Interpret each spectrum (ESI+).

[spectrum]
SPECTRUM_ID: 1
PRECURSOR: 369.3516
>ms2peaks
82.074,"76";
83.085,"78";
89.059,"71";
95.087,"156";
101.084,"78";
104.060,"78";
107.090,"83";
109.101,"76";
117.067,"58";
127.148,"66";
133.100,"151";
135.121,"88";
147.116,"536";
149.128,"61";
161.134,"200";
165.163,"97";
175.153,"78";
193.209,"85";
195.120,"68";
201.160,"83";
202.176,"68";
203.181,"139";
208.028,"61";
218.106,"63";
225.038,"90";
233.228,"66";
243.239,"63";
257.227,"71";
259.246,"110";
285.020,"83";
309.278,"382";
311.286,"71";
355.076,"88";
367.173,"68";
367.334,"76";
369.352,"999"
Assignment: The ion is C27H45+. tR 465 s.

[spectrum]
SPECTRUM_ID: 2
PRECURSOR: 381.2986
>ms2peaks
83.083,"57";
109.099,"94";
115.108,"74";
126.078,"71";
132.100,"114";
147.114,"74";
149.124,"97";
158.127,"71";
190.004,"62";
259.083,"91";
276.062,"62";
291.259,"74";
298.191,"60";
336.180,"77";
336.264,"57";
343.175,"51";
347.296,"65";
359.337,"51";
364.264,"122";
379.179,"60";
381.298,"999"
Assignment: Best ion formula, uncertain: C23H41O4+. This scan alone may not settle the call. tR 466 s.

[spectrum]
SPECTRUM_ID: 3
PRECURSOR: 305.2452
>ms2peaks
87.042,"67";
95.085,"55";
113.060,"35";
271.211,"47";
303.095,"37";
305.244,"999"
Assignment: The ion is C18H34NaO2+. This ion alone may not settle the call. tR 463 s.

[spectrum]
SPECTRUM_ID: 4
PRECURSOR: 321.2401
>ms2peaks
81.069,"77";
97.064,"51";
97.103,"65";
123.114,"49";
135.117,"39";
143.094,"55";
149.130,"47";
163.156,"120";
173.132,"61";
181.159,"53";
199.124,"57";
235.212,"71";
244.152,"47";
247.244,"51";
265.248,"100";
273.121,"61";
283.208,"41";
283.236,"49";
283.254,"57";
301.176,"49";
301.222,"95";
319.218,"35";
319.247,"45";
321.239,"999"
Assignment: The ion is C18H34NaO3+. This ion alone may not settle the call. tR 463 s.

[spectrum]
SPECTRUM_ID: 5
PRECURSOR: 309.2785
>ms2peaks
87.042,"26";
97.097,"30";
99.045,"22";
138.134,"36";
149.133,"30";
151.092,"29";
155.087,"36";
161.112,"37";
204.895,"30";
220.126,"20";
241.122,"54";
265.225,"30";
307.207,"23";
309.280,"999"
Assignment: Best ion formula, uncertain: C20H37O2+. This scan alone may not settle the call. tR 464 s.

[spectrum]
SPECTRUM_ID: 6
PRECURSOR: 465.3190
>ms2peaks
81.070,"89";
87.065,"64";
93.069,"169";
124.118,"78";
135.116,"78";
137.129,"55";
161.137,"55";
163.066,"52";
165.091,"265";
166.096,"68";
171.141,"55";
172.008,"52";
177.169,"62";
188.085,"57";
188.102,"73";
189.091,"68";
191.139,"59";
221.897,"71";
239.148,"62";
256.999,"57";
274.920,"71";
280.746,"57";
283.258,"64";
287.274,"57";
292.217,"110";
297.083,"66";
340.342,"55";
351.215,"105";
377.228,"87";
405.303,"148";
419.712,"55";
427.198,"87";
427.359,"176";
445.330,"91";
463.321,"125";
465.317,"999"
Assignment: Best ion formula, uncertain: C25H46NaO6+. This scan alone may not settle the call. tR 461 s.

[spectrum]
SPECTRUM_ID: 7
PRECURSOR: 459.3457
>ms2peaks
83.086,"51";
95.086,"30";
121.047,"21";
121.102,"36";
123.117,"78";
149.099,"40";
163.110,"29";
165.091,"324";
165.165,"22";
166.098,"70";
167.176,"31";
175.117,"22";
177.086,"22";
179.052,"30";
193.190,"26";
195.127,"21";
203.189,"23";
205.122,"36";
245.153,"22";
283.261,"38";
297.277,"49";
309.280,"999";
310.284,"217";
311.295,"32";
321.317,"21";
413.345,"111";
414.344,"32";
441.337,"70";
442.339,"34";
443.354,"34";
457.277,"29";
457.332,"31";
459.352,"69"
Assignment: The ion is C29H47O4+. This scan alone may not settle the call. tR 466 s.

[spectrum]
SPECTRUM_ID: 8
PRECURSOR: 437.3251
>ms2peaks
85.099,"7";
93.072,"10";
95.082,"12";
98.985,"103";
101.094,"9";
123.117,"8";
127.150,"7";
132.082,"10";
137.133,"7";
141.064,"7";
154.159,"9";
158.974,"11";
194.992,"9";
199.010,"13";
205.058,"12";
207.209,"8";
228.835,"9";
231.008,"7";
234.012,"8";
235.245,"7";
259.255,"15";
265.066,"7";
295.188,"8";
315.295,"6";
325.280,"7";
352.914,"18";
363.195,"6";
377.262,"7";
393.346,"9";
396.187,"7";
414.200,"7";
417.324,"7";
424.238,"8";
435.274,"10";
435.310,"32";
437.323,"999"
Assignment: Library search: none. Formula: undetermined. Small ions: 154.159 C10H20N+, 123.117 C9H15+. tR 464 s.

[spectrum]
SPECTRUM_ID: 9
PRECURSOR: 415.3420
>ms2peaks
76.041,"37";
83.084,"39";
89.060,"35";
95.084,"67" [C7H11+];
109.098,"37";
119.083,"24";
133.081,"125";
150.059,"22";
159.118,"43";
165.083,"36";
169.123,"26";
199.149,"58" [C15H19+];
229.209,"34";
235.238,"43";
248.079,"43";
265.197,"21";
265.227,"46";
273.156,"26";
295.111,"27";
297.282,"52";
309.042,"22";
309.279,"999" [C20H37O2+];
310.283,"504";
325.254,"27";
326.119,"31";
339.249,"37";
354.335,"26";
356.289,"30";
413.272,"60";
413.321,"24";
413.345,"31"
Assignment: Tentatively 2-[2-(2-hydroxyethoxy)ethoxy]ethyl (Z)-octadec-9-enoate, CCCCCCCCC=CCCCCCCCC(=O)OCCOCCOCCO or a related isomer (C24H46O5, [M+H]+). Class: Fatty Acyls. This scan alone may not settle the call. Confidence 0.55. tR 466 s.
Possible structures for C24H46O5 [M+H]+ (probability): 2-[2-(2-hydroxyethoxy)ethoxy]ethyl (Z)-octadec-9-enoate, CCCCCCCCC=CCCCCCCCC(=O)OCCOCCOCCO 0.55; other 0.45

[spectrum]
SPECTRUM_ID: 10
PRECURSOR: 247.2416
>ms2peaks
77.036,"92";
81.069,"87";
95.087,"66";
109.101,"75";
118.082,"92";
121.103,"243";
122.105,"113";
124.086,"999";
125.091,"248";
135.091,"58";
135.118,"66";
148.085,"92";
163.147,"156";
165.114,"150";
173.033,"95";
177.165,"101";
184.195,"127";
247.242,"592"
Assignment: Best ion formula, uncertain: C18H31+. This scan alone may not settle the call. Some main peaks are unassigned, so the spectrum may be mixed. tR 464 s.

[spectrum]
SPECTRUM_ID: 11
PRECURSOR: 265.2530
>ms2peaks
81.069,"72" [C6H9+];
82.072,"29";
83.084,"23";
84.091,"34";
93.073,"21";
95.086,"104" [C7H11+];
97.065,"88" [C6H9O+];
99.080,"38" [C6H11O+];
101.099,"29";
105.071,"25";
107.086,"50" [C8H11+];
109.100,"112" [C8H13+];
121.100,"140" [C9H13+];
123.116,"64" [C9H15+];
124.115,"29";
125.097,"40" [C8H13O+];
135.117,"150" [C10H15+];
136.120,"39";
137.129,"23";
138.139,"21";
144.900,"23";
149.132,"84" [C11H17+];
150.138,"42";
163.148,"81" [C12H19+];
164.151,"22";
165.160,"81";
177.163,"28" [C13H21+];
191.181,"34";
192.183,"22";
205.193,"36";
207.098,"24";
247.244,"253";
248.247,"37";
252.074,"22";
263.239,"20";
265.251,"999" [C18H33O+ (precursor)]
Assignment: The ion is C18H33O+. Confidence 0.99. tR 463 s.

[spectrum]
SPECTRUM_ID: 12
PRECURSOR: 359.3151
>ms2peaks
81.071,"88";
83.084,"109";
85.101,"158" [C6H13+];
95.087,"163";
97.101,"123" [C7H13+];
99.116,"37";
109.101,"148" [C8H13+];
111.115,"99";
113.132,"25";
114.121,"26";
123.112,"30";
137.131,"115";
138.136,"20";
151.145,"26";
165.064,"36";
165.162,"20";
169.158,"39";
179.178,"66";
183.135,"20";
187.075,"27";
246.123,"25";
249.256,"129" [C18H33+];
265.248,"29";
267.160,"23";
267.267,"999" [C18H35O+];
268.271,"138";
285.155,"22";
285.255,"26";
285.280,"34";
297.222,"25";
341.167,"20";
341.307,"797";
342.306,"210";
343.306,"26";
357.271,"56";
357.347,"20"
Assignment: The ion is C21H43O4+. This scan alone may not settle the call. Confidence 0.98. tR 467 s.

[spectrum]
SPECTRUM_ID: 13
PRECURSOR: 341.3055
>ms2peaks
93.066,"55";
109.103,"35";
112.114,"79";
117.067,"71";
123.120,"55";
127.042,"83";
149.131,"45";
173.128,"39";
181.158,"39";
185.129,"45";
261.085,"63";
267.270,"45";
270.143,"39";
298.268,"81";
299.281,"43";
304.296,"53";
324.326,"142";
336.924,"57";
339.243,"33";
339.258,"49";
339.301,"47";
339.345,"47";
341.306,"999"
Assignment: Best ion formula, uncertain: C21H41O3+. This scan alone may not settle the call. tR 467 s.

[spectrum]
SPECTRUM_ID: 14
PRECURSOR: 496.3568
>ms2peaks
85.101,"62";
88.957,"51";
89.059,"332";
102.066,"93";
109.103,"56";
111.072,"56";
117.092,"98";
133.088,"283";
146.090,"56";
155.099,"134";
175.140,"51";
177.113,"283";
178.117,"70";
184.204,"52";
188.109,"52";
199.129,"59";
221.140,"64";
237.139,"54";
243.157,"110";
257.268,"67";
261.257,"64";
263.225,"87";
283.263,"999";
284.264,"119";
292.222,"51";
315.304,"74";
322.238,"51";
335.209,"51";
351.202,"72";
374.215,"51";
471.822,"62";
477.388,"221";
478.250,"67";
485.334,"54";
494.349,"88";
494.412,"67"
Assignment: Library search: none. Formula: undetermined. Small ions: 102.066 C3H8N3O+, 89.059 C4H9O2+, 85.101 C6H13+. Commonly read as 89.059 (polyethylene glycol unit), though other structures fit. tR 461 s.

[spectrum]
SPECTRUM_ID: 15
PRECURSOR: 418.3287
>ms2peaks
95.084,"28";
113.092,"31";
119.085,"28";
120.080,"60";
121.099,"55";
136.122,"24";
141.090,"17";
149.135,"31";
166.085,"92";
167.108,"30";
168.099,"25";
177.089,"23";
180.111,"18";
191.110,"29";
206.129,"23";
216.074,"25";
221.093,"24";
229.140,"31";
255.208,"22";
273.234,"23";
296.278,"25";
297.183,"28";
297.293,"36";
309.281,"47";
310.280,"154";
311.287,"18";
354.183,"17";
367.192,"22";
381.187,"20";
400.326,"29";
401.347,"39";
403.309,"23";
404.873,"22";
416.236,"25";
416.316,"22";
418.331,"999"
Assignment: The ion is C24H45NNaO3+. This ion alone may not settle the call. tR 463 s.

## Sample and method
Species: Homo sapiens
MS platform: maXis
Study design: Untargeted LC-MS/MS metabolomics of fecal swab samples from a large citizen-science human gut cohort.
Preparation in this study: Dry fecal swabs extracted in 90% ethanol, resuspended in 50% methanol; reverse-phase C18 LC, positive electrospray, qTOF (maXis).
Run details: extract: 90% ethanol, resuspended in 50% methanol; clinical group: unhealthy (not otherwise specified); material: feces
Data set: AmericanGut3K dataset
Keywords: Fecal
